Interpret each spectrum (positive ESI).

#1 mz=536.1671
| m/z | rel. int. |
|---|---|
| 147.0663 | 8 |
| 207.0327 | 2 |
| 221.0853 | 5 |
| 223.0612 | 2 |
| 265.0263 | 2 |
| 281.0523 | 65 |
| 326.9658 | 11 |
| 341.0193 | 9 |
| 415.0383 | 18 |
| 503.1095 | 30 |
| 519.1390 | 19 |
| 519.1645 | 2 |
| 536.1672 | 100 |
Likely siloxane background ion. Eluted at 7.0 min.

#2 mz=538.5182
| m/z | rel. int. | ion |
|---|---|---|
| 147.0667 | 4 |  |
| 149.0602 | 2 |  |
| 236.2382 | 13 | C16H30N+ |
| 252.2701 | 4 | C17H34N+ |
| 264.2686 | 47 | C18H34N+ |
| 281.0527 | 15 |  |
| 282.0516 | 9 |  |
| 282.2852 | 6 |  |
| 283.0487 | 22 |  |
| 328.9671 | 4 |  |
| 343.0227 | 2 |  |
| 417.0348 | 10 |  |
| 490.4953 | 2 |  |
| 502.5014 | 10 |  |
| 505.1104 | 17 |  |
| 520.5118 | 100 | C34H66NO2+ (H2O lost) |
| 521.1415 | 16 |  |
| 538.5226 | 25 | C34H68NO3+ (precursor) |
A weak lead: Cer 34:1;O2, C34H67NO3, [M+H]+. This scan alone may not settle the call. Eluted at 7.0 min.

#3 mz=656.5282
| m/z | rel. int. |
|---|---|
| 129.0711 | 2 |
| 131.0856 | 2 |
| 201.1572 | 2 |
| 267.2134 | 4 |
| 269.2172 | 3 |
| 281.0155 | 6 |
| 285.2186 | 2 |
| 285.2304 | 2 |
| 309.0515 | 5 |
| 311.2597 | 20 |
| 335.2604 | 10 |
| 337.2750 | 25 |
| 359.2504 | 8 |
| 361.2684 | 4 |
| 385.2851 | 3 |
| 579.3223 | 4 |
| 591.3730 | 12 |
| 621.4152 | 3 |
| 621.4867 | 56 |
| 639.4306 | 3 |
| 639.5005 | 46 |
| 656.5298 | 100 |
Losses from the precursor: NH3 to 639.5005, H2O + NH3 to 621.4867. Formula: undetermined. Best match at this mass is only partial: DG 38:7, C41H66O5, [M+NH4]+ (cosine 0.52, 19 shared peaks). Eluted at 7.0 min.

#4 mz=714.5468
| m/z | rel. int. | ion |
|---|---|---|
| 280.2994 | 1 |  |
| 293.2867 | 2 |  |
| 306.2816 | 1 |  |
| 325.2809 | 2 |  |
| 337.2737 | 38 | C21H37O3+ |
| 339.2826 | 1 |  |
| 378.2787 | 17 |  |
| 390.2857 | 1 |  |
| 427.3029 | 1 |  |
| 441.3251 | 1 |  |
| 460.2882 | 2 |  |
| 551.5187 | 1 |  |
| 573.5284 | 11 |  |
| 696.5656 | 3 |  |
| 714.5422 | 100 | C40H77NO7P+ (precursor) |
Ion formula probably C40H77NO7P+. Eluted at 7.0 min.

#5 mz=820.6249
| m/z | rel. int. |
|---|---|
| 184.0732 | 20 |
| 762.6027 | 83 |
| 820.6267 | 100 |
Ion formula probably C48H87NO7P+. This scan alone may not settle the call. Eluted at 7.2 min.

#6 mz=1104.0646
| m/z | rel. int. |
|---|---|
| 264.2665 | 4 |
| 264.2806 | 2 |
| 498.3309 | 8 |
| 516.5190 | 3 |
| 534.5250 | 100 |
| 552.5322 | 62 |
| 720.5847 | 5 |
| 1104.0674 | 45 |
Ion formula probably C70H139N2O6+. Much of the strong signal is not assigned to this ion. Eluted at 7.3 min.

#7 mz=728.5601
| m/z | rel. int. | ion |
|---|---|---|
| 294.3134 | 1 |  |
| 307.2976 | 2 | C21H39O+ |
| 337.2745 | 34 | C21H37O3+ |
| 339.2907 | 14 | C21H39O3+ |
| 365.3096 | 1 |  |
| 390.2784 | 8 |  |
| 392.2935 | 18 |  |
| 460.2804 | 2 | C23H43NO6P+ |
| 462.3018 | 1 |  |
| 587.5401 | 16 | C39H71O3+ |
| 710.5610 | 1 |  |
| 726.2509 | 1 |  |
| 728.5623 | 100 | C41H79NO7P+ (precursor) |
A weak lead: PE O-36:3, C41H78NO7P, [M+H]+. Eluted at 7.3 min.

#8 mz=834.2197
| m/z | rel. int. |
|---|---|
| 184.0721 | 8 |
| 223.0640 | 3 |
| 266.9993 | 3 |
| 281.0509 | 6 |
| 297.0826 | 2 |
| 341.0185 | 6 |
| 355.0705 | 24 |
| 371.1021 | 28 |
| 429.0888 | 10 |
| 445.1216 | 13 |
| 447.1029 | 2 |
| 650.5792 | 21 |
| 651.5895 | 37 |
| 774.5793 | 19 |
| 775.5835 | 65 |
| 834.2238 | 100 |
Likely siloxane background ion. This scan alone may not settle the call. Eluted at 7.4 min.

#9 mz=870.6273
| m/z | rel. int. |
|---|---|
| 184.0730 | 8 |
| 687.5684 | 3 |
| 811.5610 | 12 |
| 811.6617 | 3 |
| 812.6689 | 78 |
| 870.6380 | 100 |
Ion formula C48H89NO10P+; adduct and structure open. This scan alone may not settle the call. Eluted at 7.5 min.

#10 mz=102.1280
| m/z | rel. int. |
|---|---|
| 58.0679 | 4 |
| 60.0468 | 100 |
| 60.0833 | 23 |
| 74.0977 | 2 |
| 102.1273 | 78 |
Ion formula probably C6H16N+. Eluted at 7.5 min.

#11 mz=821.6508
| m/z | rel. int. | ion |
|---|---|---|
| 638.5847 | 11 |  |
| 762.5782 | 21 | C43H82NNaO6P+ (C3H9N lost) |
| 763.6074 | 1 |  |
| 821.6523 | 100 | C46H91N2NaO6P+ (precursor) |
Probably SM 41:2;O2, C46H91N2O6P, as [M+Na]+. Eluted at 7.5 min.

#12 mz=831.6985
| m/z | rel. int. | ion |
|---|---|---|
| 184.0729 | 19 | C5H15NO4P+ |
| 773.6492 | 40 | C44H90N2O6P+ (C3H6O lost) |
| 813.6833 | 1 |  |
| 831.6932 | 100 | C47H96N2O7P+ (precursor) |
Probably SM 42:1;O3, C47H95N2O7P, as [M+H]+. This scan alone may not settle the call. Eluted at 7.5 min.

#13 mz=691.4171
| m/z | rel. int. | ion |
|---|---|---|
| 301.1412 | 27 | C16H22NaO4+ |
| 413.2672 | 100 |  |
| 691.4197 | 34 | C40H60NaO8+ (precursor) |
Ion formula probably C40H60NaO8+. This scan alone may not settle the call. Eluted at 7.6 min.

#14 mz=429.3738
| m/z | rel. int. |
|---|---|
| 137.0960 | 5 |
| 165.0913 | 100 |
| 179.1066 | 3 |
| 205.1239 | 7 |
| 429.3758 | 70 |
Formula candidates: C29H49O2+, score 0.72. If C29H49O2+: main product ions: 165.0913 C10H13O2+, 137.0960 C9H13O+. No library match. Eluted at 7.6 min.

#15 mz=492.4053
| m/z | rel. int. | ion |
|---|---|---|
| 60.0834 | 4 |  |
| 101.1076 | 3 |  |
| 102.1278 | 100 |  |
| 149.0239 | 17 | C8H5O3+ |
| 279.1583 | 5 | C16H23O4+ |
| 354.9914 | 2 |  |
| 369.0158 | 3 |  |
| 391.2779 | 15 |  |
| 397.0854 | 2 |  |
| 411.1035 | 6 |  |
| 492.4059 | 68 | C30H54NO4+ (precursor) |
Ion formula probably C30H54NO4+. This scan alone may not settle the call. Eluted at 7.6 min.

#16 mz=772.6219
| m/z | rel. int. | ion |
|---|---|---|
| 184.0731 | 14 | C5H15NO4P+ |
| 631.5674 | 10 | C41H75O4+ |
| 770.1801 | 1 |  |
| 772.6230 | 100 | C44H87NO7P+ (precursor) |
Ion C44H87NO7P+, likely [M+H]+ of C44H86NO7P; structure open. Likely class: Glycerophospholipids. Eluted at 7.6 min.

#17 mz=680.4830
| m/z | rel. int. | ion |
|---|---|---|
| 439.2044 | 7 | C26H32O4P+ |
| 495.2657 | 19 | C30H40O4P+ |
| 551.3289 | 27 | C34H48O4P+ |
| 607.3912 | 45 | C38H56O4P+ (C4H11N lost) |
| 663.4530 | 100 | C42H64O4P+ (NH3 lost) |
| 680.4802 | 14 | C42H67NO4P+ (precursor) |
[M+NH4]+ of C42H63O4P; best candidate, uncertain: Tris(2,4-di-tert-butylphenyl)phosphate, CC(C)(C)c1ccc(OP(=O)(Oc2ccc(C(C)(C)C)cc2C(C)(C)C)Oc2ccc(C(C)(C)C)cc2C(C)(C)C)c(C(C)(C)C)c1. Likely class: Organic phosphoric acids and derivatives. Eluted at 7.6 min.
Candidates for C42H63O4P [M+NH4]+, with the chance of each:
0.61 Tris(2,4-di-tert-butylphenyl)phosphate, CC(C)(C)c1ccc(OP(=O)(Oc2ccc(C(C)(C)C)cc2C(C)(C)C)Oc2ccc(C(C)(C)C)cc2C(C)(C)C)c(C(C)(C)C)c1
0.04 tris(3,5-ditert-butylphenyl) phosphate, CC(C)(C)c1cc(OP(=O)(Oc2cc(C(C)(C)C)cc(C(C)(C)C)c2)Oc2cc(C(C)(C)C)cc(C(C)(C)C)c2)cc(C(C)(C)C)c1
0.35 something else

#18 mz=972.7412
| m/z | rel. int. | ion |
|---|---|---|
| 264.2679 | 7 | C18H34N+ |
| 612.6099 | 8 | C42H78NO+ |
| 630.6135 | 65 |  |
| 648.6301 | 9 | C42H82NO3+ |
| 954.7214 | 80 | C54H100NO12+ (H2O lost) |
| 972.7281 | 100 | C54H102NO13+ (precursor) |
A weak lead: Hex2Cer 42:2;O2, C54H101NO13, [M+H]+. Eluted at 7.7 min.

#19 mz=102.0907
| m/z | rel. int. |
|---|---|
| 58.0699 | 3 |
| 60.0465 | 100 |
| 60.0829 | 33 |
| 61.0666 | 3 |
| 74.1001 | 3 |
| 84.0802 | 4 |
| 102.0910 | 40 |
Ion formula probably C5H12NO+. Eluted at 8.0 min.

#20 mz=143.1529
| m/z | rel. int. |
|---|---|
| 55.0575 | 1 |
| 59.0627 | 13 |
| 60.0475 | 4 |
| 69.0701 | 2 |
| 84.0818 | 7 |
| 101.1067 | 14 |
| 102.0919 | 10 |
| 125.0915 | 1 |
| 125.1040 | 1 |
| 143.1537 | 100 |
Ion C8H19N2+, likely [M+H]+ of C8H18N2; structure open. Eluted at 8.0 min.

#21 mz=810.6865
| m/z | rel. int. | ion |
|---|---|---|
| 184.0729 | 11 | C9H12O4+• |
| 264.2688 | 18 | C18H34N+ |
| 282.2808 | 2 |  |
| 600.6064 | 2 |  |
| 612.6119 | 10 |  |
| 614.6223 | 2 |  |
| 627.5822 | 3 |  |
| 630.6178 | 48 | C42H80NO2+ |
| 648.6317 | 6 | C42H82NO3+ |
| 751.5775 | 4 |  |
| 792.6721 | 100 | C48H90NO7+ (H2O lost) |
A weak lead: HexCer 42:2;O2, C48H91NO8, [M+H]+. Eluted at 8.0 min.

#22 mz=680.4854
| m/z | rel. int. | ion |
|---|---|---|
| 439.2018 | 3 |  |
| 495.2634 | 16 | C30H40O4P+ |
| 551.3292 | 20 | C34H48O4P+ |
| 607.3879 | 32 | C38H56O4P+ (C4H11N lost) |
| 663.4557 | 100 | C42H64O4P+ (NH3 lost) |
| 680.4831 | 15 | C42H67NO4P+ (precursor) |
[M+NH4]+ of C42H63O4P; best candidate, uncertain: Tris(2,4-di-tert-butylphenyl)phosphate, CC(C)(C)c1ccc(OP(=O)(Oc2ccc(C(C)(C)C)cc2C(C)(C)C)Oc2ccc(C(C)(C)C)cc2C(C)(C)C)c(C(C)(C)C)c1. Likely class: Organic phosphoric acids and derivatives. Eluted at 8.1 min.
Candidates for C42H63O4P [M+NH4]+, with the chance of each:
0.61 Tris(2,4-di-tert-butylphenyl)phosphate, CC(C)(C)c1ccc(OP(=O)(Oc2ccc(C(C)(C)C)cc2C(C)(C)C)Oc2ccc(C(C)(C)C)cc2C(C)(C)C)c(C(C)(C)C)c1
0.04 tris(3,5-ditert-butylphenyl) phosphate, CC(C)(C)c1cc(OP(=O)(Oc2cc(C(C)(C)C)cc(C(C)(C)C)c2)Oc2cc(C(C)(C)C)cc(C(C)(C)C)c2)cc(C(C)(C)C)c1
0.35 something else

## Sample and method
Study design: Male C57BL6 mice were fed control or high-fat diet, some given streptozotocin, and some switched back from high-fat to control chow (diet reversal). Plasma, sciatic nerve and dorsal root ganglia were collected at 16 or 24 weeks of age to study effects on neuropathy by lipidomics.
Run type: pooled QC
Study: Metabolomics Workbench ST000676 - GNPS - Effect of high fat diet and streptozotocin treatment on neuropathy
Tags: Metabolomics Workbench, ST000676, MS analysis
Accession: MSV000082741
